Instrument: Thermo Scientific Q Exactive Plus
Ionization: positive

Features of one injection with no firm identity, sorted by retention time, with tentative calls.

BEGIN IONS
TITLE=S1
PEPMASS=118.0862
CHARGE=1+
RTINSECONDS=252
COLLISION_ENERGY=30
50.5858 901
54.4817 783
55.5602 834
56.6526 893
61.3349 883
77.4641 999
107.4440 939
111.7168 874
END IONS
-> Best ion formula, uncertain: C5H12NO2+. This scan alone may not settle the call. Much of the strong signal is not assigned to this ion.

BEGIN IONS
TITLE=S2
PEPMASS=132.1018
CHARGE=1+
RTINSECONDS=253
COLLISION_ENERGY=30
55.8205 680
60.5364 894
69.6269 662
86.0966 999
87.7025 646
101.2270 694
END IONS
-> The ion is C6H14NO2+. This scan alone may not settle the call. Much of the strong signal is not assigned to this ion.

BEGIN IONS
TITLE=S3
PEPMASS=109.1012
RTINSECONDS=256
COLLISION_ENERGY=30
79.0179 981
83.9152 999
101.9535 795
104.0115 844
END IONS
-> Best ion formula, uncertain: C8H13+. May be an in-source fragment. Much of the strong signal is not assigned to this ion.

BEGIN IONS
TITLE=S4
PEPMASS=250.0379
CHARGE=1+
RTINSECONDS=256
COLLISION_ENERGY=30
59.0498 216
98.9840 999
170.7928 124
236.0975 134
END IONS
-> Likely inorganic or metal-containing ion.

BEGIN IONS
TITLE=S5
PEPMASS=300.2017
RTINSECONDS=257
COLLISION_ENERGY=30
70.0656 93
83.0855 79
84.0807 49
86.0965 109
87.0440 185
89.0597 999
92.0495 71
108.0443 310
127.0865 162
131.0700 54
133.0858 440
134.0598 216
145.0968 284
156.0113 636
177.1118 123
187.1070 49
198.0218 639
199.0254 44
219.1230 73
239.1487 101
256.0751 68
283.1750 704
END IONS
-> Best ion formula, uncertain: C12H30NO7+.
Peak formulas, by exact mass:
  283.1750: C12H27O7+ (loss of NH3)
  239.1487: C10H23O6+ (loss of C2H7NO)
  219.1230: C10H19O5+ (loss of C2H11NO2)
  133.0858: C6H13O3+
  131.0700: C6H11O3+
  89.0597: C4H9O2+
  87.0440: C4H7O2+
  83.0855: C6H11+

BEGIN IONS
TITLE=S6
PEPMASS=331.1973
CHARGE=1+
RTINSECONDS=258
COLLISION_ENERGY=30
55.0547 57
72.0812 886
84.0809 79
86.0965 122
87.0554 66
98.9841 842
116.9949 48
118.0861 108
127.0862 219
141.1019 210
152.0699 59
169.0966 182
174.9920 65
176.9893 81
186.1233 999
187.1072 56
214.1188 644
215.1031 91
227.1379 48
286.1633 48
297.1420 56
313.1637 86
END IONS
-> [M+H]+ of C14H26N4O5; a weak lead is Asn-Val-Val, CC(C)C(NC(=O)C(NC(=O)C(N)CC(N)=O)C(C)C)C(=O)O or something close to it. Class: Polypeptides.
Peak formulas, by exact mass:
  227.1379: C11H19N2O3+
  215.1031: C9H15N2O4+
  214.1188: C9H16N3O3+
  187.1072: C8H15N2O3+
  186.1233: C8H16N3O2+
  169.0966: C8H13N2O2+
  152.0699: C8H10NO2+
  141.1019: C7H13N2O+
  127.0862: C6H11N2O+
  118.0861: C5H12NO2+
  87.0554: C3H7N2O+
  86.0965: C5H12N+
  84.0809: C5H10N+
  72.0812: C4H10N+
  55.0547: C4H7+
Possible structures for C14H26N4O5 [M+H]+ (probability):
  Asn-Val-Val, CC(C)C(NC(=O)C(NC(=O)C(N)CC(N)=O)C(C)C)C(=O)O 0.54
  not listed 0.46

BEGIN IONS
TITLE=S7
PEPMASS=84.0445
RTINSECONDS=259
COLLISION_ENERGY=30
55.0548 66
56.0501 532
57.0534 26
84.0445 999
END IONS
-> Likely formula C4H5NO ([M+H]+, ion C4H6NO+). This scan alone may not settle the call. The spectrum may be mixed.
Peak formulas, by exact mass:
  84.0445: precursor
  56.0501: C3H6N+ (loss of CO)

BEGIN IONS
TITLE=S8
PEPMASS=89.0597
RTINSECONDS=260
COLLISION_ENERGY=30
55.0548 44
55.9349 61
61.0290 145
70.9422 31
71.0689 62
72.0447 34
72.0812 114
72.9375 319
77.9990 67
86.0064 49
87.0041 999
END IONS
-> The ion is C4H9O2+. This scan alone may not settle the call. Much of the strong signal is not assigned to this ion. The spectrum may be mixed.

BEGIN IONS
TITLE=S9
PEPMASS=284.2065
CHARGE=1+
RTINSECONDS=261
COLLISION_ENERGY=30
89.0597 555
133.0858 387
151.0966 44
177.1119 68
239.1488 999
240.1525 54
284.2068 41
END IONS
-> [M+NH4]+ of C12H26O6; best candidate, uncertain: 3,6,9,12,15-Pentaoxaheptadecan-1-ol, CCOCCOCCOCCOCCOCCO.
Peak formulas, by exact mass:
  284.2068: precursor
  239.1488: C10H23O6+ (loss of C2H7N)
  151.0966: C6H15O4+
  133.0858: C6H13O3+
  89.0597: C4H9O2+
Possible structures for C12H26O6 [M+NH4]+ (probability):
  3,6,9,12,15-Pentaoxaheptadecan-1-ol, CCOCCOCCOCCOCCOCCO 0.55
  not listed 0.45

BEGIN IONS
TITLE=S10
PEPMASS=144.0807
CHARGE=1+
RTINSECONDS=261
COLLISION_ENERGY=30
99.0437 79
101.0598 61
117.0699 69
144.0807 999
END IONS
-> Best ion formula, uncertain: C10H10N+.

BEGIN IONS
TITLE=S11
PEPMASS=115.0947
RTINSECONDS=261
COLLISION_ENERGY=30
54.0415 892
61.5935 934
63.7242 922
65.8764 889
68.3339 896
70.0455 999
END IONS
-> Best ion formula, uncertain: C6H12NO+. What was isolated is the M+1 isotope of that ion.

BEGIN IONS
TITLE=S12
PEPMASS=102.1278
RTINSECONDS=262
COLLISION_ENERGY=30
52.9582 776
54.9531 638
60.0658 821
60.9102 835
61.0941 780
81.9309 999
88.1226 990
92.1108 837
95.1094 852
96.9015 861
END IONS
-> Best ion formula, uncertain: C6H16N+. Much of the strong signal is not assigned to this ion. The spectrum may be mixed.

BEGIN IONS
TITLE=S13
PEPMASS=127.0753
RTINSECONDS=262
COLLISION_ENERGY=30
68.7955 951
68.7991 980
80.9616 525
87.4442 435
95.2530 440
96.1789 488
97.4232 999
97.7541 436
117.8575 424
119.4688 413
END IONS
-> The ion is C7H11O2+. This scan alone may not settle the call. Much of the strong signal is not assigned to this ion. The spectrum may be mixed.

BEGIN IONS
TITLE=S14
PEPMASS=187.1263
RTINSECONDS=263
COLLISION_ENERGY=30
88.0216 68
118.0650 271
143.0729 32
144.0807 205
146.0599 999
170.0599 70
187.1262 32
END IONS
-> Best ion formula, uncertain: C9H19N2S+. The call may need more than this one scan. Much of the strong signal is not assigned to this ion.

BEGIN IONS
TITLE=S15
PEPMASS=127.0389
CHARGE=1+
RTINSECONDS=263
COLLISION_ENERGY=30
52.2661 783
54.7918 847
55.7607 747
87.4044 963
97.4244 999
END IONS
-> Best ion formula, uncertain: C6H7O3+. Another ion of the same compound would help confirm this. Much of the strong signal is not assigned to this ion. The spectrum may be mixed.

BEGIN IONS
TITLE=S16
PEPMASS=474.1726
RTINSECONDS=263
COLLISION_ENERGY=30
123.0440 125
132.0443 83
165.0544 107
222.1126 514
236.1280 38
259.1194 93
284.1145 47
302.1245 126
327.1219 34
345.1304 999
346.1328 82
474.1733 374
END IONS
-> [M+H]+ of C20H23N7O7; best candidate, uncertain: Folinic acid, Nc1nc(=O)c2c([nH]1)NCC(CNc1ccc(C(=O)NC(CCC(=O)O)C(=O)O)cc1)N2C=O.
Peak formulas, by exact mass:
  474.1733: precursor
  345.1304: C15H17N6O4+
  284.1145: C14H14N5O2+
  259.1194: C13H15N4O2+
  222.1126: C12H16NO3+
  165.0544: C9H9O3+
  132.0443: C8H6NO+
  123.0440: C7H7O2+
Possible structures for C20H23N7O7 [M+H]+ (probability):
  Folinic acid, Nc1nc(=O)c2c([nH]1)NCC(CNc1ccc(C(=O)NC(CCC(=O)O)C(=O)O)cc1)N2C=O 0.54
  CN1C(=O)c2nc(N)nc(=O)n2CC1CNc1ccc(C(=O)NC(CCC(=O)O)C(=O)O)cc1 0.15
  10-Formyltetrahydrofolate, Nc1nc2c(c(=O)[nH]1)NC(CN(C=O)c1ccc(C(=O)NC(CCC(=O)O)C(=O)O)cc1)CN2 0.05
  Nc1nc(O)c2c(n1)NC(CNc1ccc(C(=O)NC(CCC(=O)O)C(=O)O)cc1)CN2C=O 0.05
  not listed 0.21

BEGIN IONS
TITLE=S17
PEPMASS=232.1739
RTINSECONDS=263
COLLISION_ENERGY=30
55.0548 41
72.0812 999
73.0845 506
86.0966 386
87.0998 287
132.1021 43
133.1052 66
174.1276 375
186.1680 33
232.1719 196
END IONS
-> Likely formula C11H22N2O3 ([M+H]+, ion C11H23N2O3+). Class: Carboxylic acids and derivatives. What was isolated is the M+1 isotope of that ion.

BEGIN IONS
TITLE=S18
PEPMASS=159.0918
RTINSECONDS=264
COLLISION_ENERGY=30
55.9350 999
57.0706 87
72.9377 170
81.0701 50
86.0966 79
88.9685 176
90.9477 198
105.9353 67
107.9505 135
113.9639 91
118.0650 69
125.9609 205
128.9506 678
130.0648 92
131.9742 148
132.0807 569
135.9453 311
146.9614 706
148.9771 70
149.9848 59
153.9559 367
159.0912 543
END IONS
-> Likely inorganic or metal-containing ion. The spectrum may be mixed.

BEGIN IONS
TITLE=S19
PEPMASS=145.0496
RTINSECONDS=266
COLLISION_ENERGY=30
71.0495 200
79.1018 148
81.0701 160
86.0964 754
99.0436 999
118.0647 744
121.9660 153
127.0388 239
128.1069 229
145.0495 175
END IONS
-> Precursor loses CH2O2 to 99.0436. By mass alone: 127.0388 C6H7O3+, 71.0495 C4H7O+. The spectrum may be mixed.

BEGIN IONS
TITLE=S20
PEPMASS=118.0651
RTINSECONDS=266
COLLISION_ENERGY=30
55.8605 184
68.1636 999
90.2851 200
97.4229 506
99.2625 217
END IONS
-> The ion is C8H8N+. May be an in-source fragment. Much of the strong signal is not assigned to this ion. The spectrum may be mixed.

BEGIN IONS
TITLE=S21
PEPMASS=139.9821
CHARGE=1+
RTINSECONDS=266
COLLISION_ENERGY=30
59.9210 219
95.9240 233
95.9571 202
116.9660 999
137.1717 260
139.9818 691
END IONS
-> Likely inorganic or metal-containing ion.

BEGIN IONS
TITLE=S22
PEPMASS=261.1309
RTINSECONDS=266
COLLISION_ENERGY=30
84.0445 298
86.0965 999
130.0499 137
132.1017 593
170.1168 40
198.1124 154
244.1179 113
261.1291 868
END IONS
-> By mass alone: 132.1017 C6H14NO2+, 86.0965 C5H12N+, 84.0445 C4H6NO+. The spectrum may be mixed.
